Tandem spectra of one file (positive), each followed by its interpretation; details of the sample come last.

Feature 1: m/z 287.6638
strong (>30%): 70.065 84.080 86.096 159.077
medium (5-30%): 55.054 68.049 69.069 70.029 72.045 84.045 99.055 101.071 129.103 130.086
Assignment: Small ions: 86.096 C5H12N+, 84.045 C4H6NO+, 72.045 C3H6NO+, 70.065 C4H8N+, 70.029 C3H4NO+, 69.069 C5H9+, 68.049 C4H6N+, 55.054 C4H7+. Retention time: 4.3 min.

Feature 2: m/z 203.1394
strong (>30%): 86.096 [C5H12N+] 132.103 [C6H14NO2+ (C3H5NO lost)]
medium (5-30%): 84.082 [C5H10N+] 185.071
weak (<5%): 70.065 87.099 101.107 133.106 155.060 157.134 [C8H17N2O+ (CH2O2 lost)] 186.075
Assignment: [M+H]+ of C9H18N2O3; a weak lead is Ala-Leu, CC(C)CC(NC(=O)C(C)N)C(=O)O or something close to it. Class: Carboxylic acids and derivatives. Estimated probability 0.52. Retention time: 4.4 min.
Candidates for C9H18N2O3 [M+H]+, with the chance of each: Ala-Leu, CC(C)CC(NC(=O)C(C)N)C(=O)O (52%); Ala-Ile, CCC(C)C(NC(=O)C(C)N)C(=O)O (10%); other (38%)

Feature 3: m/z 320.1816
strong (>30%): 56.049 [C3H6N+] 74.059 [C3H8NO+] 86.096 [C5H12N+] 130.087 [C6H12NO2+] 173.129 [C8H17N2O2+] 175.107
medium (5-30%): 57.032 84.043 87.099 110.070 [C5H8N3+] 112.075 [C6H10NO+] 118.087 [C5H12NO2+] 157.098 [C7H13N2O2+] 201.128
Assignment: [M+H]+ of C13H25N3O6; a weak lead is Thr-Thr-Val, CC(C)C(NC(=O)C(NC(=O)C(N)C(C)O)C(C)O)C(=O)O or something close to it. Estimated probability 0.51. Retention time: 4.5 min.
Candidates for C13H25N3O6 [M+H]+, with the chance of each: Thr-Thr-Val, CC(C)C(NC(=O)C(NC(=O)C(N)C(C)O)C(C)O)C(=O)O (51%); other (49%)

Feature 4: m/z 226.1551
strong (>30%): 70.064 86.096 [C5H12N+]
medium (5-30%): 69.070 [C5H9+] 84.080 [C5H10N+] 98.061 129.104 147.113 [C6H15N2O2+ (C5H5N lost)] 171.112 [C8H15N2O2+ (C3H5N lost)]
weak (<5%): 57.056 65.038 [C5H5+] 67.054 [C5H7+] 130.087 [C6H12NO2+ (C5H8N2 lost)] 151.086 226.153 [precursor]
Assignment: The ion is C11H20N3O2+. Class: Carboxylic acids and derivatives. Estimated probability 0.98. Retention time: 4.5 min.

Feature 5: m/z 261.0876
strong (>30%): 70.065 [C4H8N+] 83.059 84.044 [C4H6NO+] 84.080 86.095
medium (5-30%): 56.049 [C3H6N+] 57.033 [C3H5O+] 61.010 63.007 [CH3O3+] 85.040 [C3H5N2O+] 104.054 110.070 113.035 [C4H5N2O2+] 127.088
Assignment: Ion formula probably C13H13N2O4+. Another ion of the same compound would help confirm this. Estimated probability 0.64. Retention time: 4.5 min.

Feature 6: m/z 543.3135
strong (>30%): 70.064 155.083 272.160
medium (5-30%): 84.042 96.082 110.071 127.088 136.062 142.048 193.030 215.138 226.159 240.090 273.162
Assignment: The ion at 272.160 would be the monomer if this is a proton-bound dimer. Small ions: 110.071 C5H8N3+. Retention time: 4.6 min.

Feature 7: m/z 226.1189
strong (>30%): 70.064 [C4H8N+] 86.096 [C5H12N+]
medium (5-30%): 69.070 [C5H9+] 84.045 [C4H6NO+] 84.081 [C5H10N+] 129.102 [C6H13N2O+ (C4H3NO2 lost)] 130.086 [C6H12NO2+ (C4H4N2O lost)] 181.098 [C9H13N2O2+ (CH3NO lost)] 209.094 210.095
weak (<5%): 85.047 147.110 171.114 [C8H15N2O2+ (C2HNO lost)] 182.099
Assignment: Ion formula probably C10H16N3O3+. Another ion of the same compound would help confirm this. Estimated probability 0.80. Retention time: 4.6 min.

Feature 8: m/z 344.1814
strong (>30%): 70.064 [C4H8N+]
medium (5-30%): 72.080 [C4H10N+] 199.109 [C9H15N2O3+] 200.112 227.102 [C10H15N2O4+] 229.120
weak (<5%): 71.068 84.043 84.080 86.096 [C5H12N+] 102.056 118.089 183.113 344.185 [precursor]
Assignment: [M+H]+ of C15H25N3O6; a weak lead is Pro-Glu-Val, CC(C)C(NC(=O)C(CCC(=O)O)NC(=O)C1CCCN1)C(=O)O or something close to it. Estimated probability 0.53. Retention time: 4.7 min.
Candidates for C15H25N3O6 [M+H]+, with the chance of each: Pro-Glu-Val, CC(C)C(NC(=O)C(CCC(=O)O)NC(=O)C1CCCN1)C(=O)O (45%); other (55%)

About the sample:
Sample origin: Pseudomonas aeruginosa
Mass spectrometer: timsTOF Pro
Preparation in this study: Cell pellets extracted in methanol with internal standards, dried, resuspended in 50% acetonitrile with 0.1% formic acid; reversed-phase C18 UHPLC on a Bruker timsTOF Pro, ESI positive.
Material: bacterial cell pellet
Method: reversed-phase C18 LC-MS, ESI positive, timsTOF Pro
Strain: isolate F2165
Medium: LB medium
Extract: methanol
Time: grown to OD600 about 2
Study: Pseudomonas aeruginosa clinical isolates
